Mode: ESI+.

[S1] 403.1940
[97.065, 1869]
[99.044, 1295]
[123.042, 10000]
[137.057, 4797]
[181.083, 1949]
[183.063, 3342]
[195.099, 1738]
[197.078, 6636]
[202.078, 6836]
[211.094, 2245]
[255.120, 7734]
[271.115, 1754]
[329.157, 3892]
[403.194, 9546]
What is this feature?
Tentative composition C17H32NaO9+. (p = 0.64). Eluted at 7.8 min.
Assigned peaks: 403.194: C17H32NaO9+ precursor; 329.157: C14H26NaO7+ loss of C3H6O2; 271.115: C11H20NaO6+; 255.120: C11H20NaO5+; 211.094: C9H16NaO4+; 197.078: C8H14NaO4+; 195.099: C9H16NaO3+; 183.063: C7H12NaO4+; 181.083: C8H14NaO3+; 137.057: C6H10NaO2+; 123.042: C5H8NaO2+; 99.044: C5H7O2+; 97.065: C6H9O+

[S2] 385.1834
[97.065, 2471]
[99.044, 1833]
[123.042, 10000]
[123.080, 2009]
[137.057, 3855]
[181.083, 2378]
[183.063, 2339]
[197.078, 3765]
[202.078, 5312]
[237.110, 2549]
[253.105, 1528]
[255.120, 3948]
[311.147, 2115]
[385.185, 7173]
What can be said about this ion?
Tentative composition C17H30NaO8+. (p = 0.62). Eluted at 7.8 min.
Assigned peaks: 385.185: C17H30NaO8+ precursor; 311.147: C14H24NaO6+ loss of C3H6O2; 255.120: C11H20NaO5+; 253.105: C11H18NaO5+; 237.110: C11H18NaO4+; 197.078: C8H14NaO4+; 183.063: C7H12NaO4+; 181.083: C8H14NaO3+; 137.057: C6H10NaO2+; 123.042: C5H8NaO2+; 99.044: C5H7O2+; 97.065: C6H9O+

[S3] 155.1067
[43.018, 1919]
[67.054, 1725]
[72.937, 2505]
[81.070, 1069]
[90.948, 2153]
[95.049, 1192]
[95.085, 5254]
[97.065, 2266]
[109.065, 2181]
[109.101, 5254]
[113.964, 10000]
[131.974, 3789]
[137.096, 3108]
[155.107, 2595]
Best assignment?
Ion C9H15O2+, likely [M+H]+ of C9H14O2; structure open. (p = 0.83). Eluted at 7.9 min.
Assigned peaks: 155.107: C9H15O2+ precursor; 109.101: C8H13+ loss of CH2O2; 109.065: C7H9O+ loss of C2H6O; 97.065: C6H9O+ loss of C3H6O; 95.085: C7H11+ loss of C2H4O2; 95.049: C6H7O+ loss of C3H8O; 81.070: C6H9+ loss of C3H6O2; 67.054: C5H7+ loss of C4H8O2; 43.018: C2H3O+
Candidates for C9H14O2 [M+H]+, with the chance of each: 4-Oxo-2-nonenal, CCCCCC(=O)C=CC=O: 10%; 5-pentyl-3H-furan-2-one, CCCCCC1=CCC(=O)O1: 10%; 2-propan-2-ylcyclohexane-1,4-dione, CC(C)C1CC(=O)CCC1=O: 3%; other: 77%

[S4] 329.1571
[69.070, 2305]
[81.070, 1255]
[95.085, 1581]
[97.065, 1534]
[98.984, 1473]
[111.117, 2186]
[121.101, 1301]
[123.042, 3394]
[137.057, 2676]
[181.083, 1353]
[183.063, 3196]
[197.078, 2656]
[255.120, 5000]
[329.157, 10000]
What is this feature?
Ion C14H26NaO7+, likely [M+Na]+ of C14H26O7; structure open. This scan alone may not settle the call. (p = 0.76). Eluted at 7.9 min.
Assigned peaks: 329.157: C14H26NaO7+ precursor; 255.120: C11H20NaO5+ loss of C3H6O2; 197.078: C8H14NaO4+; 183.063: C7H12NaO4+; 181.083: C8H14NaO3+; 137.057: C6H10NaO2+; 123.042: C5H8NaO2+; 111.117: C8H15+; 97.065: C6H9O+; 95.085: C7H11+; 81.070: C6H9+; 69.070: C5H9+

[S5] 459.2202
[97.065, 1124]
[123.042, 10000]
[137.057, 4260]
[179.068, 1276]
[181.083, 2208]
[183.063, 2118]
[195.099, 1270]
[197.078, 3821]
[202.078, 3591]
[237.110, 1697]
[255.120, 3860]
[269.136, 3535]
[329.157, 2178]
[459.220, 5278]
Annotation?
Ion C20H36NaO10+, likely [M+Na]+ of C20H36O10; structure open. (p = 0.74). Eluted at 7.8 min.
Assigned peaks: 459.220: C20H36NaO10+ precursor; 329.157: C14H26NaO7+; 269.136: C12H22NaO5+; 255.120: C11H20NaO5+; 237.110: C11H18NaO4+; 197.078: C8H14NaO4+; 195.099: C9H16NaO3+; 183.063: C7H12NaO4+; 181.083: C8H14NaO3+; 179.068: C8H12NaO3+; 137.057: C6H10NaO2+; 123.042: C5H8NaO2+; 97.065: C6H9O+

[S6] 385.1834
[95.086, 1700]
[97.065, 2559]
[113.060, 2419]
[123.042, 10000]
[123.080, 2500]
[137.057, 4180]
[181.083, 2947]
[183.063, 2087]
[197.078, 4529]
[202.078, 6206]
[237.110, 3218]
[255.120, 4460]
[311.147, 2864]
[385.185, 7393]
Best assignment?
Tentative composition C17H30NaO8+. (p = 0.62). Eluted at 8.0 min.
Assigned peaks: 385.185: C17H30NaO8+ precursor; 311.147: C14H24NaO6+ loss of C3H6O2; 255.120: C11H20NaO5+; 237.110: C11H18NaO4+; 197.078: C8H14NaO4+; 183.063: C7H12NaO4+; 181.083: C8H14NaO3+; 137.057: C6H10NaO2+; 123.042: C5H8NaO2+; 113.060: C6H9O2+; 97.065: C6H9O+; 95.086: C7H11+

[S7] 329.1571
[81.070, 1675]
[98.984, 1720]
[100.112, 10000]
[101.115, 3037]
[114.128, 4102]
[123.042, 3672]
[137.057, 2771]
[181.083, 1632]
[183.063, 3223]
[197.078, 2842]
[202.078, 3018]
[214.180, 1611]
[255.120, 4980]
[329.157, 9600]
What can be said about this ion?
Ion C14H26NaO7+, likely [M+Na]+ of C14H26O7; structure open. This scan alone may not settle the call. (p = 0.76). Eluted at 8.0 min.
Assigned peaks: 329.157: C14H26NaO7+ precursor; 255.120: C11H20NaO5+ loss of C3H6O2; 197.078: C8H14NaO4+; 183.063: C7H12NaO4+; 181.083: C8H14NaO3+; 137.057: C6H10NaO2+; 123.042: C5H8NaO2+; 81.070: C6H9+

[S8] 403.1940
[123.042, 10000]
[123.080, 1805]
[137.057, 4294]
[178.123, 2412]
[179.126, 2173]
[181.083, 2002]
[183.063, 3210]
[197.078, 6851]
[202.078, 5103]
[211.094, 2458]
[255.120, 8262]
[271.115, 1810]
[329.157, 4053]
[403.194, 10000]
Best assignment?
Tentative composition C17H32NaO9+. (p = 0.64). Eluted at 8.1 min.
Assigned peaks: 403.194: C17H32NaO9+ precursor; 329.157: C14H26NaO7+ loss of C3H6O2; 271.115: C11H20NaO6+; 255.120: C11H20NaO5+; 211.094: C9H16NaO4+; 197.078: C8H14NaO4+; 183.063: C7H12NaO4+; 181.083: C8H14NaO3+; 137.057: C6H10NaO2+; 123.042: C5H8NaO2+

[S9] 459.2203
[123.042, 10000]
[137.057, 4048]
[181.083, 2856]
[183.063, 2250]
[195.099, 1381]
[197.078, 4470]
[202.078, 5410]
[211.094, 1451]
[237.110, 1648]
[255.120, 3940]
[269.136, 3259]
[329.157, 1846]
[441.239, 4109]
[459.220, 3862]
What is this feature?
Ion C20H36NaO10+, likely [M+Na]+ of C20H36O10; structure open. (p = 0.74). Eluted at 8.1 min.
Assigned peaks: 459.220: C20H36NaO10+ precursor; 329.157: C14H26NaO7+; 269.136: C12H22NaO5+; 255.120: C11H20NaO5+; 237.110: C11H18NaO4+; 211.094: C9H16NaO4+; 197.078: C8H14NaO4+; 195.099: C9H16NaO3+; 183.063: C7H12NaO4+; 181.083: C8H14NaO3+; 137.057: C6H10NaO2+; 123.042: C5H8NaO2+

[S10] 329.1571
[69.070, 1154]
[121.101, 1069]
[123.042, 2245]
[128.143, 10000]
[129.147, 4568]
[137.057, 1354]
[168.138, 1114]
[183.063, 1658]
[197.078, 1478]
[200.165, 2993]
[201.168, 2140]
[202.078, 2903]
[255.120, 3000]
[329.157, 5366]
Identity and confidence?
Tentative composition C14H26NaO7+. This scan alone may not settle the call. Much of the strong signal is not assigned to this ion. Eluted at 8.1 min.

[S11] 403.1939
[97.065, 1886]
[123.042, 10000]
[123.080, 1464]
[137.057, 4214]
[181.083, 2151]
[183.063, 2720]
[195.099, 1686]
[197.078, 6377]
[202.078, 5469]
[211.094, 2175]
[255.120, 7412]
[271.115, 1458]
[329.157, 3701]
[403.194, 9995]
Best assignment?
Tentative composition C17H32NaO9+. (p = 0.64). Eluted at 7.9 min.
Assigned peaks: 403.194: C17H32NaO9+ precursor; 329.157: C14H26NaO7+ loss of C3H6O2; 271.115: C11H20NaO6+; 255.120: C11H20NaO5+; 211.094: C9H16NaO4+; 197.078: C8H14NaO4+; 195.099: C9H16NaO3+; 183.063: C7H12NaO4+; 181.083: C8H14NaO3+; 137.057: C6H10NaO2+; 123.042: C5H8NaO2+; 97.065: C6H9O+

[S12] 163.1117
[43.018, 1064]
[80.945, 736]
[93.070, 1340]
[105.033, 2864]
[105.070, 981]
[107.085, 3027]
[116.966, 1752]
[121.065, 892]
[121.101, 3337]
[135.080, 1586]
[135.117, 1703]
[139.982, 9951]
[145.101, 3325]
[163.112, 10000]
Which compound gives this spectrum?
Tentative composition C11H15O+. (p = 0.84). Eluted at 7.9 min.
Assigned peaks: 163.112: C11H15O+ precursor; 145.101: C11H13+ loss of H2O; 135.117: C10H15+ loss of CO; 135.080: C9H11O+ loss of C2H4; 121.065: C8H9O+ loss of C3H6; 107.085: C8H11+ loss of C3H4O; 105.070: C8H9+ loss of C3H6O; 105.033: C7H5O+ loss of C4H10; 93.070: C7H9+ loss of C4H6O; 43.018: C2H3O+

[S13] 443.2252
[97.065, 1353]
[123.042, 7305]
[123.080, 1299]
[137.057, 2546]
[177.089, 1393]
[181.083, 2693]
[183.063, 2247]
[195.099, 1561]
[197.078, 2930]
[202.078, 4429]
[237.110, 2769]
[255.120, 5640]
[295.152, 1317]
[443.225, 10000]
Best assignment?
Ion C20H36NaO9+, likely [M+Na]+ of C20H36O9; structure open. (p = 0.73). Eluted at 7.8 min.
Assigned peaks: 443.225: C20H36NaO9+ precursor; 295.152: C14H24NaO5+; 255.120: C11H20NaO5+; 237.110: C11H18NaO4+; 197.078: C8H14NaO4+; 195.099: C9H16NaO3+; 183.063: C7H12NaO4+; 181.083: C8H14NaO3+; 177.089: C9H14NaO2+; 137.057: C6H10NaO2+; 123.042: C5H8NaO2+; 97.065: C6H9O+

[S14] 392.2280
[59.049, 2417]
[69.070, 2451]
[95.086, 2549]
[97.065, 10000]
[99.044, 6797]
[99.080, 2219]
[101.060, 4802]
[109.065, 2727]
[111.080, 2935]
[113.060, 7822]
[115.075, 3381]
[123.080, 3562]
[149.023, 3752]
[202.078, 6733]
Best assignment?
Ion C18H34NO8+, likely [M+NH4]+ of C18H30O8; structure open. (p = 0.82). Eluted at 7.9 min.
Assigned peaks: 149.023: C8H5O3+; 115.075: C6H11O2+; 113.060: C6H9O2+; 111.080: C7H11O+; 109.065: C7H9O+; 101.060: C5H9O2+; 99.080: C6H11O+; 99.044: C5H7O2+; 97.065: C6H9O+; 95.086: C7H11+; 69.070: C5H9+; 59.049: C3H7O+

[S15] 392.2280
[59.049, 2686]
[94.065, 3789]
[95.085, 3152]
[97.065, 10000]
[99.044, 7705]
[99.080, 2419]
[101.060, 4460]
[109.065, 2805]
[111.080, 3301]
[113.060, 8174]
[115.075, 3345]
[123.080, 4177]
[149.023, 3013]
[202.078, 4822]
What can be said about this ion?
Tentative composition C18H34NO8+. (p = 0.82). Eluted at 8.1 min.
Assigned peaks: 149.023: C8H5O3+; 115.075: C6H11O2+; 113.060: C6H9O2+; 111.080: C7H11O+; 109.065: C7H9O+; 101.060: C5H9O2+; 99.080: C6H11O+; 99.044: C5H7O2+; 97.065: C6H9O+; 95.085: C7H11+; 59.049: C3H7O+

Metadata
Source given for the study: environmental samples
Method: laboratory 19
Material: algae extract
Extract: PPL solid-phase extraction
Study: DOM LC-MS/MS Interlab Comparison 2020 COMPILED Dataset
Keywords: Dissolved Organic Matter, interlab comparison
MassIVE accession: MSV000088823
